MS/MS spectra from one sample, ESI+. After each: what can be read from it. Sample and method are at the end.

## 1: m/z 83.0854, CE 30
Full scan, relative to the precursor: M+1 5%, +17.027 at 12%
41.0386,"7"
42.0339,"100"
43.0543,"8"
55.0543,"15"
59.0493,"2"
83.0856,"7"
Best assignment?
Ion formula C6H11+; adduct and structure open. May be an in-source fragment. Much of the strong signal is not assigned to this ion. Elutes at 5.9 min.

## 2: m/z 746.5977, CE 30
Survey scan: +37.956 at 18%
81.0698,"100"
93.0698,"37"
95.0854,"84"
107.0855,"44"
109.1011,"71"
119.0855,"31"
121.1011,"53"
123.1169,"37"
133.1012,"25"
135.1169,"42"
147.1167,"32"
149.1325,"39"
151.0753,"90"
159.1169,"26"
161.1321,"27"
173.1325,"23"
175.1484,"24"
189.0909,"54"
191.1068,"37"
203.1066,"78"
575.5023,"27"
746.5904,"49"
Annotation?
Small ions: 173.1325 C13H17+, 161.1321 C12H17+, 159.1169 C12H15+, 149.1325 C11H17+, 147.1167 C11H15+, 135.1169 C10H15+, 133.1012 C10H13+, 123.1169 C9H15+, 121.1011 C9H13+, 119.0855 C9H11+, 109.1011 C8H13+, 107.0855 C8H11+, 95.0854 C7H11+, 93.0698 C7H9+, 81.0698 C6H9+. Formula: undetermined. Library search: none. Elutes at 5.7 min.

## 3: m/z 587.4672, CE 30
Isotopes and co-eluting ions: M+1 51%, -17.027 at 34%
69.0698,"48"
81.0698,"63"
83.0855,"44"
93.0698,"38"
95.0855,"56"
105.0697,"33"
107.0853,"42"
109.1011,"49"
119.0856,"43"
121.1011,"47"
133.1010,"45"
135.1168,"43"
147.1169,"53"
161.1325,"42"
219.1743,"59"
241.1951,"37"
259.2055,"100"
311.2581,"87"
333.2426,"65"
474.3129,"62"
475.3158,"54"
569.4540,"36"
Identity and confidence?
Small ions: 161.1325 C12H17+, 147.1169 C11H15+, 135.1168 C10H15+, 133.1010 C10H13+, 121.1011 C9H13+, 119.0856 C9H11+, 109.1011 C8H13+, 107.0853 C8H11+, 105.0697 C8H9+, 95.0855 C7H11+, 93.0698 C7H9+, 83.0855 C6H11+, 81.0698 C6H9+, 69.0698 C5H9+. Formula: undetermined. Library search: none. Elutes at 5.6 min.

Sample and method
Sample origin: Medicago sativa (alfalfa silage)
MS platform: Thermo Orbitrap Exploris 120
Method: positive mode
Treatment: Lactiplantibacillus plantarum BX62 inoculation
Material: alfalfa silage
Sample metadata: chromatography: Reversed phase; Phenomenex Kinetex HILIC (50 x 2.1 mm, 2.6 μm); sample source: BX62 Silage
Dataset: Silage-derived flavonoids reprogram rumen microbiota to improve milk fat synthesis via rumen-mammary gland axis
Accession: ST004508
